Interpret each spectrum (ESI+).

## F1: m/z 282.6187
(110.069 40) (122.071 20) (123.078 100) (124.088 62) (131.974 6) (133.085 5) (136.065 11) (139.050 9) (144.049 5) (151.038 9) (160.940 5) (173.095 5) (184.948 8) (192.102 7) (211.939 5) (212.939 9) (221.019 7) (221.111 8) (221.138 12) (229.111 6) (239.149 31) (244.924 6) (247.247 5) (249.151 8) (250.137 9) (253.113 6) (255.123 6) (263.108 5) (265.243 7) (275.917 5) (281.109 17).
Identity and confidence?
No formula scored well. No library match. tR 1.8 min.

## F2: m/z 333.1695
(83.049 93)(C5H7O+) (93.069 2) (134.104 2) (145.026 3) (145.101 3) (147.042 10) (147.120 2) (149.060 3) (151.100 2) (161.020 3) (165.058 2) (176.035 2) (177.029 6) (177.055 100)(C10H9O3+) (178.056 12) (179.059 2) (195.065 3) (201.096 6) (201.128 2) (213.080 2) (215.109 2) (217.084 12)(C13H13O3+) (227.077 2) (232.960 2) (233.069 2) (233.116 54)(C14H17O3+) (234.113 14) (315.157 39)(C19H23O4+) (316.159 4) (333.174 6).
Which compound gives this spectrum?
C19H25O5+; most likely C19H24O5 as [M+H]+. No structure assigned. tR 5.1 min.

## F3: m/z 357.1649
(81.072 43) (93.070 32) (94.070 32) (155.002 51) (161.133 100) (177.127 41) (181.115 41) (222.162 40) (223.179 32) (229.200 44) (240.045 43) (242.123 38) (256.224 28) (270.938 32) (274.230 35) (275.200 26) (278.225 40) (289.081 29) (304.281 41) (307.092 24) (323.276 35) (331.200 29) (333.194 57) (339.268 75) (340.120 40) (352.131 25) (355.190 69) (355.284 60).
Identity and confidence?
Small ions: 161.133 C12H17+, 93.070 C7H9+. No formula scored well. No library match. tR 5.3 min.

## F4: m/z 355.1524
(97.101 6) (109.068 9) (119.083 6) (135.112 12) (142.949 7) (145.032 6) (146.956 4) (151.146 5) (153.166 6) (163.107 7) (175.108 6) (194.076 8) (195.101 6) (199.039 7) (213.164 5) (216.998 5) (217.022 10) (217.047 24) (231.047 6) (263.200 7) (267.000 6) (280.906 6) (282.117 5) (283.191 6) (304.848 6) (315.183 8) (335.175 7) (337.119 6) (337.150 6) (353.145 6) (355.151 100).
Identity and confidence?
Small ions: 163.107 C6H15N2O3+, 135.112 C5H15N2O2+, 97.101 C7H13+. No formula scored well. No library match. tR 4.7 min.

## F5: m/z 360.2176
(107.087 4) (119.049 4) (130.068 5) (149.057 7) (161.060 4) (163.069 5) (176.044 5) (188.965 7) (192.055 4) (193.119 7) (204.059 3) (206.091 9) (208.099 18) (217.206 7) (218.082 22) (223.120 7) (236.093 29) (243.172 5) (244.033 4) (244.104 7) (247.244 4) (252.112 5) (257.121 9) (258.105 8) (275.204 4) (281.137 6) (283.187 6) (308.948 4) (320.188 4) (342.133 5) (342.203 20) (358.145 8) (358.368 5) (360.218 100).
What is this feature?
Best ion formula, uncertain: C21H30NO4+. A better scan would help confirm this. tR 5.2 min.

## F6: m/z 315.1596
(81.064 7) (84.050 4) (95.090 8) (133.016 5) (145.027 7) (146.032 5) (149.058 20) (149.131 8) (161.088 8) (172.098 6) (177.055 100)(C10H9O3+) (178.061 6) (201.088 4) (217.075 9) (223.151 5) (233.114 11) (259.125 5) (295.221 8) (299.160 12) (313.174 6) (315.157 43)(C19H23O4+ precursor).
What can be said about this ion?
C19H23O4+; most likely C19H22O4 as [M+H]+. No structure assigned. tR 4.7 min.
Chance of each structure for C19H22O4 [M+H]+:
  0.34 COc1cc(C=CC(=O)OC2=CCC3CC2C3(C)C)ccc1O
  0.66 other

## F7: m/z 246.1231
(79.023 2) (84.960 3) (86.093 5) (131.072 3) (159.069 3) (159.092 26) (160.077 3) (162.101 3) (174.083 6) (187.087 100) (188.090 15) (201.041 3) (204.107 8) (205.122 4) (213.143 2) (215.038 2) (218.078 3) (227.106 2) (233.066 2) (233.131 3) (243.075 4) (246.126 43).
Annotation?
Formula candidates: C13H16N3O2+, score 0.46. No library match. tR 3.1 min.

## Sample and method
Sample origin: Homo sapiens
MS platform: maXis
Study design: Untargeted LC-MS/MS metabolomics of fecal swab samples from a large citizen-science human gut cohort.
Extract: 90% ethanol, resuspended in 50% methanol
Clinical group: healthy
Material: feces
Project: AmericanGut3K dataset
Tags: Fecal
